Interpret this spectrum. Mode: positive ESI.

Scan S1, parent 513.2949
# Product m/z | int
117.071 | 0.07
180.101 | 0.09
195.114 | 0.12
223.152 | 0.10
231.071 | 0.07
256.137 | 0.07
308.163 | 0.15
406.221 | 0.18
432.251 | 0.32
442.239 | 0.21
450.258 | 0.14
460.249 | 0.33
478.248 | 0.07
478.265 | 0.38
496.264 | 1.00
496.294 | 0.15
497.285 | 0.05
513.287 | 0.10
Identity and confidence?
Ion formula probably C29H41N2O6+. Another ion of the same compound would help confirm this. Elutes at 5.1 min.

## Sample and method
Source given for the study: unidentified soil organisms
Mass spectrometer: TripleTOF 5600
Material: soil
Method: positive mode, TripleTOF 5600
Data set: Nitrogen deposition soil samples
